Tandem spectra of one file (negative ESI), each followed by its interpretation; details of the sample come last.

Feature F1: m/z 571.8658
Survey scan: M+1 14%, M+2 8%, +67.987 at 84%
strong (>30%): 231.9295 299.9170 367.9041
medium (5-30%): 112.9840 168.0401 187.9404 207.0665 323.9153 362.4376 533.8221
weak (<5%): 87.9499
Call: Likely inorganic or metal-containing ion. Elutes at 20.5 min. CE 25.

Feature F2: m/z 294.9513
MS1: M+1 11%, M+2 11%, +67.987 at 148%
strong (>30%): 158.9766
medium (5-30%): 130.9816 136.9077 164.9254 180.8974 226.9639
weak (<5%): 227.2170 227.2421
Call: Likely inorganic or metal-containing ion. Elutes at 21.1 min. CE 25.

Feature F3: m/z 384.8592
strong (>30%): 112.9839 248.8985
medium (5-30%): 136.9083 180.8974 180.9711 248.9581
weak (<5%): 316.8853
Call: Likely inorganic or metal-containing ion. The spectrum may be mixed. Elutes at 21.0 min. CE 25.

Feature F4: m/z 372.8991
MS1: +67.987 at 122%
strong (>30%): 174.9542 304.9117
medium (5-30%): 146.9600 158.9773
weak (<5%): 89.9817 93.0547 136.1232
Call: Likely inorganic or metal-containing ion. Elutes at 21.2 min. CE 25.

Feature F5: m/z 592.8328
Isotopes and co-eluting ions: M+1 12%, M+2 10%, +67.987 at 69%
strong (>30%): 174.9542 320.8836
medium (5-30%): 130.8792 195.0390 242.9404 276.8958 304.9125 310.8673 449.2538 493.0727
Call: Likely inorganic or metal-containing ion. Elutes at 21.0 min. CE 25.

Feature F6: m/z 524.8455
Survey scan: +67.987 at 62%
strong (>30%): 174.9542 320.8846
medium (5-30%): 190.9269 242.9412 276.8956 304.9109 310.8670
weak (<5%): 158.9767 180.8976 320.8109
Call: Likely inorganic or metal-containing ion. Elutes at 21.1 min. CE 25.

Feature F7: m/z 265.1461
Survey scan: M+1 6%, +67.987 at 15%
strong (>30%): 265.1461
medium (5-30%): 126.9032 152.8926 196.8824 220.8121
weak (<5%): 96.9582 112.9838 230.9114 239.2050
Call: Likely inorganic or metal-containing ion. Elutes at 21.0 min. CE 25.

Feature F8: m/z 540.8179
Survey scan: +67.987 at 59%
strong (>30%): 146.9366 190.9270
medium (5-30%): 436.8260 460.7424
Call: Likely inorganic or metal-containing ion. Elutes at 20.9 min. CE 25.

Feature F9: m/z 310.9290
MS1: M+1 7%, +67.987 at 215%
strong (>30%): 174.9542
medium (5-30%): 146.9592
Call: Likely inorganic or metal-containing ion. Elutes at 20.8 min. CE 25.

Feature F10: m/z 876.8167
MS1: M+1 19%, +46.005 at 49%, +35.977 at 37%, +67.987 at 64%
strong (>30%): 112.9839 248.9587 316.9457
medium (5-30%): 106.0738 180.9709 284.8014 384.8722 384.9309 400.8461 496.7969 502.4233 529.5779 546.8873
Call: Probably not a sample metabolite as such: salt cluster ion, C13H13O26Na11K-. Elutes at 20.7 min. CE 25.

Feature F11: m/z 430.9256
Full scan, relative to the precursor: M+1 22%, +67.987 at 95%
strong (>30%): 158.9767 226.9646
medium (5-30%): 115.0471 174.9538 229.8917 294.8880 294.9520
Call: Likely inorganic or metal-containing ion. Elutes at 20.8 min. CE 25.

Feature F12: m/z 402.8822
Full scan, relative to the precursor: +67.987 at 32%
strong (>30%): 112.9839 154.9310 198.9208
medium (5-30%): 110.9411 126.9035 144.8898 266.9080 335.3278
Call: Likely inorganic or metal-containing ion. Elutes at 20.4 min. CE 25.

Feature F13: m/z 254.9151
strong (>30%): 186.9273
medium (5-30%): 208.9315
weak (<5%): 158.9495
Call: Likely inorganic or metal-containing ion. The spectrum may be mixed. Elutes at 21.4 min. CE 25.

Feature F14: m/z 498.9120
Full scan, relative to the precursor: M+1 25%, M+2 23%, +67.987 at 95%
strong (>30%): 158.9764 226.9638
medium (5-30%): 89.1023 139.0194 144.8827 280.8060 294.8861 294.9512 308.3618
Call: Likely inorganic or metal-containing ion. Elutes at 20.8 min. CE 25.

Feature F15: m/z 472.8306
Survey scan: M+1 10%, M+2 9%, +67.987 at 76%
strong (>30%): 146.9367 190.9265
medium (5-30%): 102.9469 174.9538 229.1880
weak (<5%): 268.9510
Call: Likely inorganic or metal-containing ion. This scan alone may not settle the call. Elutes at 20.9 min. CE 25.

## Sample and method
Sample origin: Mus musculus
Instrument: Thermo Q Exactive Plus Orbitrap
Sample metadata: method: negative mode, reversed phase C18; genotype: LBP overexpression knock-in (LBP KI/KI); time: 16 weeks; treatment: high-fat diet; material: liver; chromatography: Reversed phase; ACQUITY UPLC CSH C18 (100 x 2.1mm,1.7um)
Project: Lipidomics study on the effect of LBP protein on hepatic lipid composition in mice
